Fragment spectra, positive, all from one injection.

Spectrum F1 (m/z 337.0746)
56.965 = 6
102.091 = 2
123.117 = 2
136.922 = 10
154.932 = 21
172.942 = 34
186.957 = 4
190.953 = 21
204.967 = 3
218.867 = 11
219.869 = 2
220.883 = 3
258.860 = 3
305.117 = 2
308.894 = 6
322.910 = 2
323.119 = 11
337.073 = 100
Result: No annotation. It comes off at 14.5 min.

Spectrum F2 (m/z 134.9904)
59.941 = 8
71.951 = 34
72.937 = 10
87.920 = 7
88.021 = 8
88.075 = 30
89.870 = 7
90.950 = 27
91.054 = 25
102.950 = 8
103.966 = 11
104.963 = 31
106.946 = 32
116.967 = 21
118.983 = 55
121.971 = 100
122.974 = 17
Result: Reads as inorganic or metal-containing ion. It comes off at 14.5 min.

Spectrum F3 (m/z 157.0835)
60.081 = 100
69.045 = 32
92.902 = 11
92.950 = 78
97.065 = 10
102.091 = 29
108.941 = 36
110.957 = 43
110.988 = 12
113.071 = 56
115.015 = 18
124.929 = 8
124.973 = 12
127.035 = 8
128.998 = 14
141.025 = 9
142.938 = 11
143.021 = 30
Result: Best ion formula, uncertain: C6H14NaO3+. This spectrum alone may not be enough to confirm it. It comes off at 14.5 min.

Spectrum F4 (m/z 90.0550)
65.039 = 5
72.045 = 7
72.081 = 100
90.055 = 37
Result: Best ion formula, uncertain: C3H8NO2+. It comes off at 14.5 min.

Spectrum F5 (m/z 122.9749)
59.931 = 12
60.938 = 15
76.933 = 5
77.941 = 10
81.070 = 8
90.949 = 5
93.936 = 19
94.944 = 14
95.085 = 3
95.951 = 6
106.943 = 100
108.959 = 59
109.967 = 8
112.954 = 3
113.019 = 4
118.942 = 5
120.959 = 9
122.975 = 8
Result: Reads as inorganic or metal-containing ion. It comes off at 14.5 min.

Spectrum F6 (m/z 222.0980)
55.055 = 4
57.070 = 24 [C4H9+ loss of C5H11NOS2]
59.990 = 11 [CH2NS+ loss of C8H18OS]
89.042 = 4 [C4H9S+ loss of C5H11NOS]
116.053 = 72 [C5H10NS+ loss of C4H10OS]
128.143 = 4 [C8H18N+ loss of CH2OS2]
163.027 = 3
172.115 = 100 [C9H18NS+ loss of H2OS]
173.119 = 3
191.023 = 3
204.087 = 10 [C9H18NS2+ loss of H2O]
222.098 = 29 [precursor]
Result: [M+H]+ of C9H19NOS2; best candidate, uncertain: hydroxy N,N-dibutylcarbamodithioate, CCCCN(CCCC)C(=S)SO. It comes off at 14.5 min.
Structure candidates for C9H19NOS2 [M+H]+, most likely first: hydroxy N,N-dibutylcarbamodithioate, CCCCN(CCCC)C(=S)SO: 0.60; other: 0.40

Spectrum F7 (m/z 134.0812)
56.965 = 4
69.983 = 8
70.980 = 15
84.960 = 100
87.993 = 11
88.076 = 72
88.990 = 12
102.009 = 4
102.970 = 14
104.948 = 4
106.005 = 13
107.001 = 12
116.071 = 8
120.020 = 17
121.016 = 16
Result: The ion is C5H12NO3+. This scan alone may not settle the call. Much of the strong signal is not assigned to this ion. It comes off at 14.5 min.

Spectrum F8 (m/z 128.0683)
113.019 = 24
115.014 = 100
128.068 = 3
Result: The ion is C4H11NNaO2+. This ion alone may not settle the call. Much of the strong signal is not assigned to this ion. It comes off at 14.5 min.

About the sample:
Organism or sample type: Mus musculus
Instrument: Q Exactive HF
Study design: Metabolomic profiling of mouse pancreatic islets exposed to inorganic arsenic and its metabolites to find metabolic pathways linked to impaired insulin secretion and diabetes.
Material: pancreatic islets
Study: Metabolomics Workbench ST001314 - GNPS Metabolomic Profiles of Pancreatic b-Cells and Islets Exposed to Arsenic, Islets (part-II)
